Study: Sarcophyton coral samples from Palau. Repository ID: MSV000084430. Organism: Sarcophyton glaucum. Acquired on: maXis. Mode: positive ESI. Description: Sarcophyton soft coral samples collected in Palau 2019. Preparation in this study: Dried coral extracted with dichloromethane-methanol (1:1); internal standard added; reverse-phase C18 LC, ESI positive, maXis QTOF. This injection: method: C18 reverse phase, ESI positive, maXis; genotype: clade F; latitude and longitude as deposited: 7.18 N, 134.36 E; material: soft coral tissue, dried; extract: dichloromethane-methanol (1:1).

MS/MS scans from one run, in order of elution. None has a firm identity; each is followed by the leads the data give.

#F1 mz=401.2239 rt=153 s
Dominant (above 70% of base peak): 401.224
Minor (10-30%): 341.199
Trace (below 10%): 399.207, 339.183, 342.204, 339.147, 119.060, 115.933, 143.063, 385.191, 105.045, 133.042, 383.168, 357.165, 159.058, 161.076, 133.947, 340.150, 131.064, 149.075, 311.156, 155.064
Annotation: Small ions: 119.060 C7H7N2+, 105.045 C6H5N2+.

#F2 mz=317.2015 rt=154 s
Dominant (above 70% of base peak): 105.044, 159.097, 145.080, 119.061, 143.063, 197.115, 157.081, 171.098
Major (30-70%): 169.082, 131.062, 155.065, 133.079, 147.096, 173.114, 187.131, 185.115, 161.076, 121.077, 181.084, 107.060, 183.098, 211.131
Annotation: Small ions: 107.060 C6H7N2+, 105.044 C6H5N2+.

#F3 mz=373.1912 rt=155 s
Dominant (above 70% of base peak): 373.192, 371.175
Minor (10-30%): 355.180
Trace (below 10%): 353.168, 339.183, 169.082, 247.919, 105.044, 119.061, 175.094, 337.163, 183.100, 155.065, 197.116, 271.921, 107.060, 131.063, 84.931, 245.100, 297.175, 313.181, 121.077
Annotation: Precursor loses H2O to 355.180. Small ions: 107.060 C6H7N2+, 105.044 C6H5N2+. Ranked ion formulas (unconfirmed): C16H29N4O4S+ (score 0.10, explains 57%).

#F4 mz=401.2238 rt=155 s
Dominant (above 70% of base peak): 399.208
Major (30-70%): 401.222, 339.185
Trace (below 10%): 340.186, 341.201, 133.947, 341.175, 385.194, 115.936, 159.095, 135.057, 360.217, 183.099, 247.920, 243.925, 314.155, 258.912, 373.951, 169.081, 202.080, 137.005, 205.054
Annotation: Ranked ion formulas (unconfirmed): C26H29N2O2+ (score 0.18, explains 42%).

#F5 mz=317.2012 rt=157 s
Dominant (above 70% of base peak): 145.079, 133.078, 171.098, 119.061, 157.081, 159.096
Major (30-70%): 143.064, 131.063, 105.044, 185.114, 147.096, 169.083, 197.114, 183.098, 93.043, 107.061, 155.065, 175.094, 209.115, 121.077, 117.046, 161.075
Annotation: Small ions: 107.061 C6H7N2+.

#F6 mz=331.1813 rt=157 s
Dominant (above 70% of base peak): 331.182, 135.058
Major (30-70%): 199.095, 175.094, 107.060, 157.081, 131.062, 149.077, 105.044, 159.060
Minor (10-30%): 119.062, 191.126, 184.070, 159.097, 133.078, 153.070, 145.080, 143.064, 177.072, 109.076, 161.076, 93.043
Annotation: Small ions: 109.076 C6H9N2+.

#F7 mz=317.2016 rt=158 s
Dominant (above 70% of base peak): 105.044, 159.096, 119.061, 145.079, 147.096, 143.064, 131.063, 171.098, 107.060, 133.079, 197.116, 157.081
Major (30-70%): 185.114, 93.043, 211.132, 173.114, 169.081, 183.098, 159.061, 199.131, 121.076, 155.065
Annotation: Small ions: 121.076 C7H9N2+, 107.060 C6H7N2+.

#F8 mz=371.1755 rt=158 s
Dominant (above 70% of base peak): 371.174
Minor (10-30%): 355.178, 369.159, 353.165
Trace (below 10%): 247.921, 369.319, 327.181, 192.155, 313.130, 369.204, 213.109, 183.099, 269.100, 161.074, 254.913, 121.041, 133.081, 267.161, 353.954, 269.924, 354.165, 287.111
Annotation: Precursor loses H2O to 353.165. Ranked ion formulas (unconfirmed): C15H33O6P2+ (score 0.17, explains 28%).

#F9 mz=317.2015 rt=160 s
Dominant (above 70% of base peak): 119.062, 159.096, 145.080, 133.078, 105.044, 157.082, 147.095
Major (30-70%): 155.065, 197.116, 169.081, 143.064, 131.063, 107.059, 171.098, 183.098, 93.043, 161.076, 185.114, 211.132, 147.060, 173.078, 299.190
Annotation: Precursor loses H2O to 299.190.

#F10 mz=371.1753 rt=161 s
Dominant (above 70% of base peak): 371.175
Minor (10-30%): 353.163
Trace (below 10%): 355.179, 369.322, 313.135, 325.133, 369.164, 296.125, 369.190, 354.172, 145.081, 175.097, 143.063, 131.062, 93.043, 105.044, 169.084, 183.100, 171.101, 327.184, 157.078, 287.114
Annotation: Precursor loses H2O to 353.163, C2H6O to 325.133. Small ions: 105.044 C6H5N2+.

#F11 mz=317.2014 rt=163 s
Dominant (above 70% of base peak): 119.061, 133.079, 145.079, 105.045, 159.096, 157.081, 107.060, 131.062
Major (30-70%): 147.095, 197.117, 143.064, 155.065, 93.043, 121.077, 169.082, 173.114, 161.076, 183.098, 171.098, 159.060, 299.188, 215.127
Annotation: Small ions: 121.077 C7H9N2+, 107.060 C6H7N2+, 105.045 C6H5N2+.

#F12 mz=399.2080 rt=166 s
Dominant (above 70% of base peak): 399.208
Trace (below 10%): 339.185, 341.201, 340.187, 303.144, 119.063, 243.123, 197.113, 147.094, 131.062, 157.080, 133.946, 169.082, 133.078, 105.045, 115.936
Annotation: Small ions: 105.045 C6H5N2+. Ranked ion formulas (unconfirmed): C26H27N2O2+ (score 0.11, explains 33%).

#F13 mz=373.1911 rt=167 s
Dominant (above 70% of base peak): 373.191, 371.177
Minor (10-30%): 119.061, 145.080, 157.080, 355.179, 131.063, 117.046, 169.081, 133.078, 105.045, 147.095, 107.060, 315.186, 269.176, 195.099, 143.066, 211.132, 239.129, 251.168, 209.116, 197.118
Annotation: Precursor loses H2O to 355.179. Small ions: 119.061 C7H7N2+, 107.060 C6H7N2+, 105.045 C6H5N2+.

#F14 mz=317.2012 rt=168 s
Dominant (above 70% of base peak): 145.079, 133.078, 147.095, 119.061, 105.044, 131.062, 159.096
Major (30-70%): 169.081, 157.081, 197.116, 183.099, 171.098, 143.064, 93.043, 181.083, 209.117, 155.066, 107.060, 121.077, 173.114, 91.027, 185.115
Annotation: Small ions: 107.060 C6H7N2+, 105.044 C6H5N2+.

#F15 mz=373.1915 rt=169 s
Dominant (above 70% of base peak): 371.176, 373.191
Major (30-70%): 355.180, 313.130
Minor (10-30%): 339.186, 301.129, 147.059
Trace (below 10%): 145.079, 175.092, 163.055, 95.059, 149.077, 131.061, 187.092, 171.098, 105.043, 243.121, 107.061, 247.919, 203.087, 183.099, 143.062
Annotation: Precursor loses H2O to 355.180. Small ions: 163.055 C13H7+, 107.061 C6H7N2+.

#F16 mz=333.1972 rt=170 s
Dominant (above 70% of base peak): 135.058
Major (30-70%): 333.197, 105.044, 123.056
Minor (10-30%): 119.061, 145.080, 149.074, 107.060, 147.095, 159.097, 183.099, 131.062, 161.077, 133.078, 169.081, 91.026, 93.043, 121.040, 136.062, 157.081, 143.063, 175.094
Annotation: Small ions: 107.060 C6H7N2+.

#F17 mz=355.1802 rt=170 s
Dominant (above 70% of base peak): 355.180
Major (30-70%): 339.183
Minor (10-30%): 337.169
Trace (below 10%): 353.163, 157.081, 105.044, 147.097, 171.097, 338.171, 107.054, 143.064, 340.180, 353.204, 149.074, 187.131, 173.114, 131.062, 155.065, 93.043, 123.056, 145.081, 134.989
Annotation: Precursor loses H2O to 337.169. Small ions: 105.044 C6H5N2+.

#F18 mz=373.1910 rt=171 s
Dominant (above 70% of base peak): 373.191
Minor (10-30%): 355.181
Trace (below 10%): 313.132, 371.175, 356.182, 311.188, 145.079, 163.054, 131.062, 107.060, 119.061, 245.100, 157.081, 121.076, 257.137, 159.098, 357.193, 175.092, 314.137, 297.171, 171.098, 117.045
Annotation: Ranked ion formulas (unconfirmed): C24H25N2O2+ (score 0.70, explains 48%); C16H29N4O4S+ (score 0.12, explains 64%). The first would be C24H24N2O2 as [M+H]+. Under C24H25N2O2+: main product ions: 355.181 C24H23N2O+, 313.132 C21H17N2O+, 163.054 C13H7+, 121.076 C7H9N2+, 119.061 C7H7N2+, 117.045 C7H5N2+, 107.060 C6H7N2+.

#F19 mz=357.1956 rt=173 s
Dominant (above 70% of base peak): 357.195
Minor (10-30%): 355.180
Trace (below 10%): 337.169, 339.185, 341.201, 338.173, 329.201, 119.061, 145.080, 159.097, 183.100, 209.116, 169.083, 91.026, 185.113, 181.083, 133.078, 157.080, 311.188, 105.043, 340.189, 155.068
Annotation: Precursor loses H2O to 339.185. Ranked ion formulas (unconfirmed): C24H25N2O+ (score 0.43, explains 52%); C16H29N4O3S+ (score 0.10, explains 66%).

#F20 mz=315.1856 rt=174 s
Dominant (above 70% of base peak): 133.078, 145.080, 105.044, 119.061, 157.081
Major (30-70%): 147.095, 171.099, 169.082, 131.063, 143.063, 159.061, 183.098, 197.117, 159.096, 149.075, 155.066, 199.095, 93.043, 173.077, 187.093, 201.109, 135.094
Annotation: Unassigned.

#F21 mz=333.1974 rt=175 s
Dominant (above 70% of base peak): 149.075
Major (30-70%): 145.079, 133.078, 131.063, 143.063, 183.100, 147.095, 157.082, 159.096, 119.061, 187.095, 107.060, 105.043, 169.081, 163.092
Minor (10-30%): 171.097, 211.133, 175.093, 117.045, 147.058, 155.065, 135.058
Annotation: Small ions: 107.060 C6H7N2+.

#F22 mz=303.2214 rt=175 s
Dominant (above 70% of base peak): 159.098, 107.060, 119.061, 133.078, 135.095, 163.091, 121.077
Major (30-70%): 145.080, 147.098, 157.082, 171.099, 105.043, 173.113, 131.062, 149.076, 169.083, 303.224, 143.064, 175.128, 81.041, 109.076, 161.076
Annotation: No annotation.
